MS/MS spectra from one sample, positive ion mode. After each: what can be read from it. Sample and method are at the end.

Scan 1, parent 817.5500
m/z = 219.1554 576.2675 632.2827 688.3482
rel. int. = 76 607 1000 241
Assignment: Ion formula probably C48H73N4O7+. A better scan would help confirm this. Some main peaks are unassigned, so the spectrum may be mixed. tR 11.9 min.

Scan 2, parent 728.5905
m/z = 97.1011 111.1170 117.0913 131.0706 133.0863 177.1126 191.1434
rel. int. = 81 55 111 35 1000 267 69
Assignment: Tentatively CCCCCCCCCCCCCCCCCCOCCOCCOCCOCCOCCOCCOCCOCCOCCOCCO or a related isomer (C38H78O11, [M+NH4]+). Class: Organooxygen compounds. tR 12.0 min.
Annotated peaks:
- 191.1434 C13H19O+
- 117.0913 C6H13O2+
- 111.1170 C8H15+
- 97.1011 C7H13+
Ranked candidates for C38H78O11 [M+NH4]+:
- 63% CCCCCCCCCCCCCCCCCCOCCOCCOCCOCCOCCOCCOCCOCCOCCOCCO
- 37% something else

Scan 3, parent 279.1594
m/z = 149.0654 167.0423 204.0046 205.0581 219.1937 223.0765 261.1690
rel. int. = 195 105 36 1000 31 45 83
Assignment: Ion formula probably C16H23O4+. A better scan would help confirm this. Some main peaks are unassigned, so the spectrum may be mixed. tR 12.0 min.

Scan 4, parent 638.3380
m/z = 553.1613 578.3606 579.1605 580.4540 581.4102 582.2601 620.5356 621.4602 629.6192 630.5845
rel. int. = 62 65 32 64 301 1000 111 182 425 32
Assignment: Ion formula probably C33H54NO7P2+. Another ion of the same compound would help confirm this. Some main peaks are unassigned, so the spectrum may be mixed. tR 12.1 min.

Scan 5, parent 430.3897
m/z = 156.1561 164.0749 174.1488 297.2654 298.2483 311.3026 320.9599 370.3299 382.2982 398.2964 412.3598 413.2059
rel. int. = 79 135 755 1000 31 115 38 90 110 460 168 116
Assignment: Ion formula probably C25H52NO4+. tR 12.2 min.

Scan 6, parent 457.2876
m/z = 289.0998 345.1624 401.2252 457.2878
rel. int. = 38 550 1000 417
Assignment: Likely formula C28H41O3P ([M+H]+, ion C28H42O3P+). tR 12.2 min.
Annotated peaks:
- 457.2878 C28H42O3P+ precursor
- 401.2252 C24H34O3P+ (C4H8 lost)
- 345.1624 C20H26O3P+ (C8H16 lost)
Ranked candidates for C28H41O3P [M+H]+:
- 27% CC(C)(C)c1cc(C(C)(C)C)c2op(O)oc3c(C(C)(C)C)cc(C(C)(C)C)cc3c2c1
- 73% something else

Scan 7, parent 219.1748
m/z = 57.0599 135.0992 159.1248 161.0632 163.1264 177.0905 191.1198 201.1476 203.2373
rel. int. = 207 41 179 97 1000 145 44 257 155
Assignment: Ion formula probably C15H23O+. A better scan would help confirm this. tR 12.4 min.

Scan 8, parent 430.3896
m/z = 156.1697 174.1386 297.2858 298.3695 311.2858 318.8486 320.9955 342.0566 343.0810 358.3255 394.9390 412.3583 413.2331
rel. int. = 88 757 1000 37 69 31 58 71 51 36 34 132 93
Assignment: Ion formula C25H52NO4+; adduct and structure open. A better scan would help confirm this. tR 12.6 min.

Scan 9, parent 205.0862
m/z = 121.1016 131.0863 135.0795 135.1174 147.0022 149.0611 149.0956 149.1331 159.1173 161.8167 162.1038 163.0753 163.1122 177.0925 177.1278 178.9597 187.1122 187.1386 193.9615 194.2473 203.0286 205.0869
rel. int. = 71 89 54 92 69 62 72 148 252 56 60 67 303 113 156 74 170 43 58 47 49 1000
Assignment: Ion formula probably C12H13O3+. A better scan would help confirm this. tR 12.6 min.

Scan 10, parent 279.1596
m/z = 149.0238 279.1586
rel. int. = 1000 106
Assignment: Tentatively Dibutyl phthalate, CCCCOC(=O)c1ccccc1C(=O)OCCCC or a related isomer (C16H22O4, [M+H]+). Class: Benzene and substituted derivatives. tR 12.8 min.
Annotated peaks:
- 279.1586 C16H23O4+ precursor
- 149.0238 C8H5O3+ (C8H18O lost)
Ranked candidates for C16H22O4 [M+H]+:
- 51% Dibutyl phthalate, CCCCOC(=O)c1ccccc1C(=O)OCCCC
- 7% Diisobutyl phthalate, CC(C)COC(=O)c1ccccc1C(=O)OCC(C)C
- 5% MEHP, CCCCC(CC)COC(=O)c1ccccc1C(=O)O
- 37% something else

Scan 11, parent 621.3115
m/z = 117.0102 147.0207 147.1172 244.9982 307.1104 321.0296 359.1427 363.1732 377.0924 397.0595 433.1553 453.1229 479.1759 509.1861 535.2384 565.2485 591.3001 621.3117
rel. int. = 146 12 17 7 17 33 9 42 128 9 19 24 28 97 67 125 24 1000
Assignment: Likely formula C33H50O7P2 ([M+H]+, ion C33H51O7P2+). A better scan would help confirm this. tR 13.0 min.
Annotated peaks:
- 621.3117 C33H51O7P2+ precursor
- 591.3001 C32H49O6P2+ (CH2O lost)
- 565.2485 C29H43O7P2+ (C4H8 lost)
- 535.2384 C28H41O6P2+ (C5H10O lost)
- 509.1861 C25H35O7P2+ (C8H16 lost)
- 479.1759 C24H33O6P2+ (C9H18O lost)
- 453.1229 C21H27O7P2+ (C12H24 lost)
- 433.1553 C19H31O7P2+ (C14H20 lost)
- 397.0595 C17H19O7P2+
- 377.0924 C15H23O7P2+
- 363.1732 C20H28O4P+
- 359.1427 C20H24O4P+
- 321.0296 C11H15O7P2+
- 307.1104 C16H20O4P+
- 244.9982 C5H11O7P2+
- 147.1172 C11H15+
- 147.0207 C5H8O3P+
Ranked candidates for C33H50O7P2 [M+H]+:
- 22% CC(C)(C)c1ccc(OP2OCC3(CO2)COP(=O)(Oc2ccc(C(C)(C)C)cc2C(C)(C)C)OC3)c(C(C)(C)C)c1
- 78% something else

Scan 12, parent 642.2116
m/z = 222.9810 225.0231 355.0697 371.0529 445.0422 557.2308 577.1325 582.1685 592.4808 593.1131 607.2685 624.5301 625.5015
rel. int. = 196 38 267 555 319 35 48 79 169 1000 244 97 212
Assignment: Reads as siloxane background ion. A better scan would help confirm this. tR 13.1 min.

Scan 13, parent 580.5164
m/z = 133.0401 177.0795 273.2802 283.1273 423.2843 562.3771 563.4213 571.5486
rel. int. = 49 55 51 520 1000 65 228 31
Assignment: Ion formula probably C32H70NO7+. A better scan would help confirm this. Some main peaks are unassigned, so the spectrum may be mixed. tR 13.2 min.

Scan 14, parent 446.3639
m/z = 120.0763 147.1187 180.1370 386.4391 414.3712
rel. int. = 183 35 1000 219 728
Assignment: Ion formula C28H48NO3+; adduct and structure open. A better scan would help confirm this. tR 13.4 min.

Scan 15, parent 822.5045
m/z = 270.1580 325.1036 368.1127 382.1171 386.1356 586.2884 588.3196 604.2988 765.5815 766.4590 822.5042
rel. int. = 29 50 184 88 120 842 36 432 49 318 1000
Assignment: Likely formula C48H69N3O7 ([M+Na]+, ion C48H69N3NaO7+). A better scan would help confirm this. tR 13.5 min.
Annotated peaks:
- 822.5042 C48H69N3NaO7+ precursor
- 604.2988 C32H43N3NaO7+
- 588.3196 C36H43N3NaO3+
- 586.2884 C32H41N3NaO6+
- 382.1171 C21H17N3NaO3+
- 325.1036 C14H17N2O7+
Ranked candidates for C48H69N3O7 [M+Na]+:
- 5% CC(C)(C)c1cc(Cn2c(=O)n(Cc3cc(C(C)(C)C)c(O)c(C(C)(C)C)c3)c(=O)n(Cc3cc(C(C)(C)C)c(O)c(C(C)(C)CO)c3)c2=O)cc(C(C)(C)C)c1O (in silico)
- 3% CC(C)(C)c1cc(Cn2c(=O)n(Cc3cc(C(C)(C)C)c(O)c(C(C)(C)C)c3)c(=O)n(C(O)c3cc(C(C)(C)C)c(O)c(C(C)(C)C)c3)c2=O)cc(C(C)(C)C)c1O (in silico)
- 3% CC(C)(C)c1cc(Cn2c(=O)n(Cc3cc(C(C)(C)C)c(O)c(C(C)(C)C)c3)c(=O)n(Cc3cc(C(C)(C)C)c(O)c(C(C)(C)C)c3O)c2=O)cc(C(C)(C)C)c1O (in silico)
- 89% something else

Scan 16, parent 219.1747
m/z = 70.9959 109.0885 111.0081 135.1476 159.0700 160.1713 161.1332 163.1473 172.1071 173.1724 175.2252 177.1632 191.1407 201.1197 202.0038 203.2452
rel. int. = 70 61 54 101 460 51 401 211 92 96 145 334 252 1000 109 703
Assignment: Losses from the precursor: C2H2O to 177.1632. By mass alone: 161.1332 C12H17+. No formula scored well. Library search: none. tR 13.5 min.

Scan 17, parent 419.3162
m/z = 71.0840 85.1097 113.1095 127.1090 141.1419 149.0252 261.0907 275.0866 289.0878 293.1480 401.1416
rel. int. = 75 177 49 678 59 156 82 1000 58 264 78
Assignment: Ion formula C26H43O4+; adduct and structure open. A better scan would help confirm this. Some main peaks are unassigned, so the spectrum may be mixed. tR 13.6 min.

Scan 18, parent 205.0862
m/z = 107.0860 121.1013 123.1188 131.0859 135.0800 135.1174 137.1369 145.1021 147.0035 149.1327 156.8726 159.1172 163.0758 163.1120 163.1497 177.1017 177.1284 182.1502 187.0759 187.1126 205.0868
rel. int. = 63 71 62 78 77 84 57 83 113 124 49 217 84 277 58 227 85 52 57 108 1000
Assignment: Ion formula C12H13O3+; adduct and structure open. A better scan would help confirm this. tR 13.6 min.

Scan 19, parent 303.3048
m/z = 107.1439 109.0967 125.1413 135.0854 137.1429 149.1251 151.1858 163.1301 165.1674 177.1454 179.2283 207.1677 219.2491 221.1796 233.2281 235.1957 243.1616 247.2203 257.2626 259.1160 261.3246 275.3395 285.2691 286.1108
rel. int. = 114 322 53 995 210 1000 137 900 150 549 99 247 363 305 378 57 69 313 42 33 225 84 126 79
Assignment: Ion formula C22H39+; adduct and structure open. A better scan would help confirm this. tR 13.8 min.

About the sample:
Organism or sample type: Homo sapiens
Acquired on: LTQ Velos ETD
Clinical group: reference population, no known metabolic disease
Material: cerebrospinal fluid
Method: LC-MS/MS lipidomics, positive mode
Title: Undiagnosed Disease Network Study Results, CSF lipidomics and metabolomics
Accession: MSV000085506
